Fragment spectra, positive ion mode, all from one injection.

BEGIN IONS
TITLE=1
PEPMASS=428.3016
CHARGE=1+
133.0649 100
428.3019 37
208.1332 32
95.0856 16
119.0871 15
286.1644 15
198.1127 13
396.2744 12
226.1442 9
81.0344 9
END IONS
Mass differences fit CH4O to 396.2744. Fragments with one fitting formula: 95.0856 C7H11+, 81.0344 C5H5O+. Eluted at 260 s.

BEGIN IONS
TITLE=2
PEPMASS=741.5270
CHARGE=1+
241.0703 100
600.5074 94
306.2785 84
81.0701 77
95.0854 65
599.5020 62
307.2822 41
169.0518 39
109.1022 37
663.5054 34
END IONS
Composition C41H75NO8P+; not identified further. Likely class: Glycerophospholipids. What was isolated is the M+1 isotope of that ion. Estimated probability 0.94. Eluted at 359 s.

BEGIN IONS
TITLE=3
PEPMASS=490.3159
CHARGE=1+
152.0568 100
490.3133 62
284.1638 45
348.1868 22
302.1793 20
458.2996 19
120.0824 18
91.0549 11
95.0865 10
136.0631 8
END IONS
Fragments with one fitting formula: 95.0865 C7H11+, 91.0549 C7H7+. Eluted at 265 s.

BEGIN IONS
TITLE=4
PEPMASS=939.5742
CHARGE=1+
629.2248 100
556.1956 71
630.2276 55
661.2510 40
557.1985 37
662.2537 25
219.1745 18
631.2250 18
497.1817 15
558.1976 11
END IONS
Best ion formula, uncertain: C56H86NaO6P2+. This ion alone may not settle the call. Eluted at 361 s.

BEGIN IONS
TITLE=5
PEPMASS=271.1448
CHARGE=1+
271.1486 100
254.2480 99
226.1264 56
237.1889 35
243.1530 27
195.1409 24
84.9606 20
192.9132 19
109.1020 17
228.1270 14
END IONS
Fragments with one fitting formula: 109.1020 C8H13+. Eluted at 273 s.

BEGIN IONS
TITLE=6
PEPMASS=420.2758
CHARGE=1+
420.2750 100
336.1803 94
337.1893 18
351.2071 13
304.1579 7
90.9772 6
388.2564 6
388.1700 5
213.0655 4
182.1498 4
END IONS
Unknown. Eluted at 240 s.

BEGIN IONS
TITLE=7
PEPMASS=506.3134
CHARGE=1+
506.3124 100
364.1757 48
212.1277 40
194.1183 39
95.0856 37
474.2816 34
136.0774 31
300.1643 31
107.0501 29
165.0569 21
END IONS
Fragments with one fitting formula: 107.0501 C7H7O+, 95.0856 C7H11+. Eluted at 235 s.

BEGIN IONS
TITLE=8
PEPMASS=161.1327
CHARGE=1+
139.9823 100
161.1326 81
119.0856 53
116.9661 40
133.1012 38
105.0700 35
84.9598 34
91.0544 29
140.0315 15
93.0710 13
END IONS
Composition C12H17+; not identified further. May be an in-source fragment. Eluted at 279 s.

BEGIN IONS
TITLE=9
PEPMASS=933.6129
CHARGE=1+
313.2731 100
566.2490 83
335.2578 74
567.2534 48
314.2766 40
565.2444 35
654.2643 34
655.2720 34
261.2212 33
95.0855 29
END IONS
Fragments with one fitting formula: 95.0855 C7H11+. Eluted at 390 s.

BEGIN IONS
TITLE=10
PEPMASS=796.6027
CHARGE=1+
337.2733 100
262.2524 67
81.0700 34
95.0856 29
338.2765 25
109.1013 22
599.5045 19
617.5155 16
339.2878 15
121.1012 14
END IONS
Fragments with one fitting formula: 121.1012 C9H13+, 109.1013 C8H13+, 95.0856 C7H11+, 81.0700 C6H9+. Eluted at 405 s.

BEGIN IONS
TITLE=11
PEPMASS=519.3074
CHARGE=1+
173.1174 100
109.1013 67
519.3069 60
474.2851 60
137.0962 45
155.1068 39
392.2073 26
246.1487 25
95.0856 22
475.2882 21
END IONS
Mass differences fit CH3NO to 474.2851. Fragments with one fitting formula: 109.1013 C8H13+, 95.0856 C7H11+. Ranked ion formulas (unconfirmed): C28H43N2O7+, score 0.27. Eluted at 272 s.

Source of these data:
Source: Zea mays
Mass spectrometer: Q-Exactive
Preparation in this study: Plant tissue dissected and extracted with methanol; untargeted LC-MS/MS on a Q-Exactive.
Extract: methanol
Material: corn plant tissue
Treatment: untreated control
Study: Corn-Bacillus Interaction V
